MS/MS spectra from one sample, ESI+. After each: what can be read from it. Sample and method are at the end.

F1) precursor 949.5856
475.3247 (100); 419.2668 (50); 363.2524 (50) (C22H35O4+); 307.1577 (9) (C14H29O3P2+); 251.0831 (5)
Result: Ion formula probably C56H87O8P2+. This scan alone may not settle the call. Elutes at 1272 s.
Structure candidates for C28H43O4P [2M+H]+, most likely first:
bis(2,4-ditert-butylphenyl) hydrogen phosphate, CC(C)(C)c1ccc(OP(=O)(O)Oc2ccc(C(C)(C)C)cc2C(C)(C)C)c(C(C)(C)C)c1: 0.29
bis(2,6-ditert-butylphenyl) hydrogen phosphate, CC(C)(C)c1cccc(C(C)(C)C)c1OP(=O)(O)Oc1c(C(C)(C)C)cccc1C(C)(C)C: 0.03
none of these: 0.68

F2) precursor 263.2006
263.1999 (100) (C17H27O2+ (precursor)); 132.1380 (13); 175.1113 (13) (C12H15O+); 165.0905 (12) (C10H13O2+); 135.0801 (12) (C9H11O+); 151.0749 (11) (C9H11O2+); 149.0957 (9) (C10H13O+); 123.1166 (6) (C9H15+); 161.0957 (5) (C11H13O+); 97.1011 (5) (C7H13+); 189.1268 (4) (C13H17O+); 179.1060 (4) (C11H15O2+); 147.0801 (4) (C10H11O+); 245.1894 (3) (C17H25O+); 163.1112 (2) (C11H15O+); 107.0490 (1) (C7H7O+); 95.0854 (1) (C7H11+); 137.0593 (1) (C8H9O2+)
Result: Likely formula C17H26O2 ([M+H]+, ion C17H27O2+). Elutes at 1291 s.

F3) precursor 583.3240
498.2549 (100) (C27H39NaO7+•); 527.1941 (74); 297.1247 (55); 155.0101 (40); 437.2011 (37); 313.1187 (32); 353.1870 (29); 521.3190 (26) (C31H46NaO5+); 285.1732 (21); 249.1816 (20) (C14H26NaO2+); 123.1159 (14) (C9H15+); 341.3038 (14) (C21H41O3+); 323.0186 (12); 289.1753 (12) (C16H26NaO3+); 184.0721 (12) (C9H12O4+•); 123.0409 (11) (C5H8NaO2+); 133.0860 (11); 273.1444 (10) (C15H22NaO3+)
Result: Ion formula probably C32H48NaO8+. Elutes at 1292 s.

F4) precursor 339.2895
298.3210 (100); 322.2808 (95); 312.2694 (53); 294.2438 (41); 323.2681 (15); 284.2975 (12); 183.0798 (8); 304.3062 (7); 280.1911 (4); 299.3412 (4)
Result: Ion formula probably C21H39O3+. This scan alone may not settle the call. Some main peaks are unassigned, so the spectrum may be mixed. Elutes at 1298 s.

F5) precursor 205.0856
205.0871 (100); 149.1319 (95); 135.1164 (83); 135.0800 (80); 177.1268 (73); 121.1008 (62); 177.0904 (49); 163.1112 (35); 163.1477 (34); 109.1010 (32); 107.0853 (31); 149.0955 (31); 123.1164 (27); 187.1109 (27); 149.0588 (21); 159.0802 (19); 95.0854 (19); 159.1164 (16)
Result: The ion is C12H13O3+. Elutes at 1302 s.

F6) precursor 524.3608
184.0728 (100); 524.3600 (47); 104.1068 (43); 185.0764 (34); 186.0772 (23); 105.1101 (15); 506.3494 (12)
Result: The ion is C26H53NO7P+. What was isolated is the M+2 isotope of that ion. Elutes at 1308 s.

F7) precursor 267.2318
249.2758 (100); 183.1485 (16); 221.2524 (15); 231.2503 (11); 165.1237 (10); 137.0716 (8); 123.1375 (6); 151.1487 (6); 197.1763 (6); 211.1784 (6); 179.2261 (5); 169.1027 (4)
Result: The ion is C17H31O2+. This scan alone may not settle the call. Some main peaks are unassigned, so the spectrum may be mixed. Elutes at 1311 s.

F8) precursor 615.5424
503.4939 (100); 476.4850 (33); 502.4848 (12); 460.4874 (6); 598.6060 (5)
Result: Formula candidates: C39H71N2O3+ 0.18. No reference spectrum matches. Elutes at 1315 s.

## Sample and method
Source: Homo sapiens
Acquired on: LTQ Orbitrap Velos
Sample metadata: treatment: icMERS-CoV infection; material: primary lung fibroblasts; method: lipidomics LC-MS/MS, HSST3 column, positive mode; time: 36 h
Data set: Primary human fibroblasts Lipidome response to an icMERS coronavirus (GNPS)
